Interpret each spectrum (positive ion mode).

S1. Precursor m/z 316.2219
(157.1336 100) C8H17N2O+
(120.0797 25) C8H10N+
(156.0796 22) C11H10N+
(245.1854 17) C12H25N2O3+
(158.1354 16)
(185.1266 11)
(215.1410 9) C10H19N2O3+
(199.1786 9)
(132.1018 8) C6H14NO2+
(136.0744 8) C8H10NO+
(112.0858 7) C5H10N3+
(129.1020 7) C6H13N2O+
(157.0822 6)
(129.0719 6) C10H9+
(159.0907 6) C10H11N2+
(130.0655 6) C9H8N+
(168.0823 6) C12H10N+
(110.0702 6) C5H8N3+
(139.0546 5) C11H7+
(102.0580 5)
(155.0806 5) C7H11N2O2+
(244.1629 5)
(114.0889 5)
(131.0673 5)
(160.0902 5)
(190.1428 4) C9H20NO3+
(103.0538 4) C8H7+
(132.0850 4)
(121.0623 4) C3H9N2O3+
(188.0697 4)
(183.0917 4)
(130.0859 4) C6H12NO2+
(213.0883 4)
(169.0785 4)
(171.0941 4)
(164.0670 4)
ID: Ion formula probably C15H30N3O4+. This scan alone may not settle the call. Confidence 0.79. It comes off at 3.4 min.
Possible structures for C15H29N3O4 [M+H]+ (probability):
- Leu-Ala-Leu, CC(C)CC(N)C(=O)NC(C)C(=O)NC(CC(C)C)C(=O)O: 0.15
- Ala-Leu-Ile, CCC(C)C(NC(=O)C(CC(C)C)NC(=O)C(C)N)C(=O)O: 0.08
- Ala-Ile-Ile, CCC(C)C(NC(=O)C(NC(=O)C(C)N)C(C)CC)C(=O)O: 0.07
- Ala-Ile-Leu, CCC(C)C(NC(=O)C(C)N)C(=O)NC(CC(C)C)C(=O)O: 0.06
- Ala-Leu-Leu, CC(C)CC(NC(=O)C(CC(C)C)NC(=O)C(C)N)C(=O)O: 0.06
- not listed: 0.58

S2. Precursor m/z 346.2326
(187.1437 100) C9H19N2O2+
(142.1223 20) C8H16NO+
(143.1191 17) C7H15N2O+
(120.0807 17) C8H10N+
(188.1473 16)
(136.0749 11) C8H10NO+
(215.1407 10) C10H19N2O3+
(101.0707 8) C4H9N2O+
(233.1478 6) C10H21N2O4+
(126.1245 6)
(130.1104 6)
(132.1031 5) C6H14NO2+
(171.1171 5) C13H15+
(169.1315 5)
(129.1023 5) C6H13N2O+
(175.1230 5) C11H15N2+
(156.0771 5) C6H10N3O2+
(209.1102 5)
(158.0896 5)
(202.1349 5)
(245.1756 5) C13H25O4+
(110.0710 5) C5H8N3+
(124.1117 5) C8H14N+
(114.0933 5) C6H12NO+
(116.0733 5)
(149.0929 5) C5H13N2O3+
(187.1108 5)
(227.1412 5) C11H19N2O3+
(240.0854 4)
(124.0744 4) C7H10NO+
(199.1775 4)
(329.1932 4)
(185.1075 4) C12H13N2+
(132.0794 4) C9H10N+
(183.0930 4) C12H11N2+
(251.1550 4)
ID: C16H32N3O5+; most likely C16H31N3O5 as [M+H]+. No structure assigned. This scan alone may not settle the call. Confidence 0.85. It comes off at 3.5 min.
Possible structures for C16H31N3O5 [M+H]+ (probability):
- Thr-Ile-Leu, CCC(C)C(NC(=O)C(N)C(C)O)C(=O)NC(CC(C)C)C(=O)O: 0.08
- Thr-Ile-Ile, CCC(C)C(NC(=O)C(NC(=O)C(N)C(C)O)C(C)CC)C(=O)O: 0.06
- Thr-Leu-Ile, CCC(C)C(NC(=O)C(CC(C)C)NC(=O)C(N)C(C)O)C(=O)O: 0.04
- Thr-Leu-Leu, CC(C)CC(NC(=O)C(CC(C)C)NC(=O)C(N)C(C)O)C(=O)O: 0.04
- not listed: 0.78

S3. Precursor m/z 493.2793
(493.2800 100) C28H37N4O4+ precursor
(265.0849 77) C17H13O3+
(229.2019 28) C11H25N4O+
(251.0704 24) C16H11O3+
(155.1165 17) C8H15N2O+
(136.0753 12) C8H10NO+
(215.1395 11) C10H19N2O3+
(214.1893 11)
(267.1191 11) C21H15+
(120.0564 11) C6H6N3+
(181.0954 10) C4H13N4O4+
(120.0813 10) C8H10N+
(129.1006 9)
(169.1323 9) C9H17N2O+
(266.0886 9)
(464.2529 8) C27H34N3O4+
(119.0493 8) C8H7O+
(229.1537 8) C11H21N2O3+
(253.0871 7) C16H13O3+
(201.1215 7) C9H17N2O3+
(450.2420 7) C26H32N3O4+
(243.1333 6) C11H19N2O4+
(252.0743 6)
(137.0772 6)
(199.1067 6) C9H15N2O3+
(279.1350 6) C14H19N2O4+
(231.0815 5) C17H11O+
(393.2191 5) C24H29N2O3+
(322.1412 5) C20H20NO3+
(129.1373 5) C7H17N2+
(476.2577 5) C28H34N3O4+
(408.2523 5) C26H34NO3+
(194.1170 5) C11H16NO2+
(465.2508 5) C26H33N4O4+
(314.1025 5)
(266.1339 4)
ID: C28H37N4O4+; most likely C28H36N4O4 as [M+H]+. No structure assigned. Confidence 0.87. It comes off at 3.5 min.
Possible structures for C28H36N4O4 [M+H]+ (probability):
- O=C1C2c3cc(ccc3OC2c2ccc(O)cc2)C2CC(O)=NCCCN1CCCCNCCCN2: 0.27
- O=C1CC2NCCCNCCCCN(CCCN1)C(=O)C=Cc1ccc(O)c(c1)Oc1ccc2cc1: 0.15
- O=C1CC2NCCCNCCCCN(CCCN1)C(=O)C1c3c(cccc32)OC1c1ccc(O)cc1: 0.14
- not listed: 0.44

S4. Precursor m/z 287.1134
(172.0865 100) C10H10N3+
(243.0876 69) C12H11N4O2+
(287.1131 58) C14H15N4O3+ precursor
(173.1066 45) C11H13N2+
(198.0658 35) C11H8N3O+
(216.0763 24) C11H10N3O2+
(244.1044 22)
(200.0811 15) C11H10N3O+
(198.1010 13)
(216.1123 12) C12H14N3O+
(145.0768 10) C9H9N2+
(157.0721 9) C5H9N4O2+
(105.0703 7) C8H9+
(270.0862 7) C14H12N3O3+
(158.0842 7)
(174.1092 7)
(135.0804 6) C9H11O+
(170.0695 6)
(189.1016 6) C11H13N2O+
(133.1015 6) C10H13+
(245.1078 5)
(190.0984 5) C10H12N3O+
(147.1157 5) C11H15+
(199.0702 5)
(179.1053 4)
(147.0907 4) C9H11N2+
(119.0847 4) C9H11+
(201.0999 4)
(161.1045 4)
(197.0815 4) C11H9N4+
(107.0858 4)
(269.1740 4)
(109.1013 4)
(154.0624 3)
(269.1028 3)
(199.0995 3)
ID: [M+H]+ of C14H14N4O3, probably 10-(2-hydroxyethyl)-7,8-dimethylbenzo[g]pteridine-2,4-dione, Cc1cc2nc3c(=O)[nH]c(=O)nc-3n(CCO)c2cc1C. Class: Pteridines and derivatives. Confidence 0.76. It comes off at 3.5 min.
Possible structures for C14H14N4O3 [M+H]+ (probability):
- 10-(2-hydroxyethyl)-7,8-dimethylbenzo[g]pteridine-2,4-dione, Cc1cc2nc3c(=O)[nH]c(=O)nc-3n(CCO)c2cc1C: 0.76
- not listed: 0.24

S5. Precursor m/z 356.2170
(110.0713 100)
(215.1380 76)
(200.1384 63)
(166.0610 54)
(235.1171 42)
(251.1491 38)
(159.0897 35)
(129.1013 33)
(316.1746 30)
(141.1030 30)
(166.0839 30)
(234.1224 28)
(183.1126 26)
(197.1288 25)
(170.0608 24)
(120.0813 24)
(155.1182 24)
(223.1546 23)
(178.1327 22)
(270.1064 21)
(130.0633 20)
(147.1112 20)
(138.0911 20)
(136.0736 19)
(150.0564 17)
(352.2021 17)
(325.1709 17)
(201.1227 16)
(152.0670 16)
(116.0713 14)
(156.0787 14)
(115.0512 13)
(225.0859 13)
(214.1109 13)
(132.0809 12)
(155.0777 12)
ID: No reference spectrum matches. No confident formula. Fragments with one fitting formula: 116.0713 C5H10NO2+. It comes off at 3.5 min.

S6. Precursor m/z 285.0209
(156.0111 100) C6H6NO2S+ (piece *S(=O)(=O)c1ccc(N)cc1)
(108.0446 94) C6H6NO+
(92.0496 16) C6H6N+ (piece *c1ccc(N)cc1)
(130.0166 15) C4H5ClN3+ (piece *Nc1ccc(Cl)nn1)
(172.0873 12) C10H10N3+
(132.0133 10) C4H6NO2S+
(173.1062 7)
(109.0478 6)
(198.0658 6)
(243.0861 5)
(157.0120 5)
(120.0808 5) C8H10N+
(158.0052 4)
(244.1077 4)
(216.0753 3)
(198.1006 3)
(219.0448 3)
(216.1117 3)
(200.0820 2)
(136.0783 2)
ID: [M+H]+ of C10H9ClN4O2S, probably Sulfachloropyridazine, Nc1ccc(S(=O)(=O)Nc2ccc(Cl)nn2)cc1. Confidence 0.87. It comes off at 3.5 min.
Possible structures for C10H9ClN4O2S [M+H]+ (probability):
- Sulfachloropyridazine, Nc1ccc(S(=O)(=O)Nc2ccc(Cl)nn2)cc1: 0.87
- Sulfaclozine, Nc1ccc(S(=O)(=O)Nc2cncc(Cl)n2)cc1: 0.04
- not listed: 0.09

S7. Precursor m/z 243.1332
(119.0850 100) C9H11+
(137.0960 63) C9H13O+
(133.0998 30) C10H13+
(161.0959 27)
(91.0544 24) C7H7+
(117.0686 17) C9H9+
(120.0858 15)
(143.0864 15)
(165.0908 13) C10H13O2+
(179.1071 13)
(138.1007 11)
(121.1042 11)
(165.0207 10)
(105.0674 10) C3H9N2O2+
(149.0947 10) C10H13O+
(125.0595 9) C7H9O2+
(137.0694 9)
(148.0883 9)
(178.0827 9)
(147.0787 9)
(135.1154 8) C10H15+
(151.1104 8) C10H15O+
(189.0900 8)
(109.0628 8) C2H9N2O3+
(122.1030 8)
(133.0753 8) C8H9N2+
(190.0891 7)
(95.0847 6) C7H11+
(129.0661 6) C5H9N2O2+
(77.0418 6)
(157.0691 6)
(123.0834 6)
(151.0532 6)
(95.0517 5)
(216.1060 5)
(136.0381 5)
ID: Ion formula probably C11H19N2O4+. The call may need more than this one scan. Confidence 0.54. It comes off at 3.5 min.

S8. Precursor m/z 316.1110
(182.0625 100)
(150.0912 40) C9H12NO+ (piece *Cc1ncc(C)c(OC)c1C)
(120.0809 37) C8H10N+
(135.0558 28) C7H7N2O+ (piece *c1nc2ccc(O)cc2[nH]1)
(183.0662 15)
(136.0753 14) C8H10NO+ (piece *c1ncc(C)c(OC)c1C)
(283.1295 12)
(151.0975 9)
(166.0329 8) C8H8NOS+
(157.1331 7)
(316.1104 7) C16H18N3O2S+ precursor
(121.0839 7)
(168.1004 5) C9H14NO2+
(184.0596 4)
(129.1017 4)
(239.0813 4)
(156.0770 4)
(122.0947 4)
(144.0786 3)
(93.0714 3)
(137.0818 3)
(282.1202 3)
(126.0894 3)
(167.0345 3)
(132.1028 3)
(255.1415 2)
(138.0874 2)
(152.1011 2)
(252.1131 2)
(298.1198 2)
(175.1221 2)
(180.0967 2)
(266.0878 2)
(197.0933 2)
(203.1406 2)
(284.1347 2)
ID: [M+H]+ of C16H17N3O2S, probably 5-O-Desmethyl Omeprazole Sulfide, COc1c(C)cnc(CSc2nc3ccc(O)cc3[nH]2)c1C. Confidence 0.75. It comes off at 3.6 min.
Possible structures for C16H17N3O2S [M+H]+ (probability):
- 5-O-Desmethyl Omeprazole Sulfide, COc1c(C)cnc(CSc2nc3ccc(O)cc3[nH]2)c1C: 0.75
- not listed: 0.25

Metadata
Listed for the study as a whole: Homo sapiens, Rattus norvegicus
MS platform: maXis
Preparation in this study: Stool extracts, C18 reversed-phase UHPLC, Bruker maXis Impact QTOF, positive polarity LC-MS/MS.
Sample: material: stool; method: C18 RP-UHPLC, positive mode, Bruker maXis Impact
Dataset: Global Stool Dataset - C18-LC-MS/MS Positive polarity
Keywords: Stool
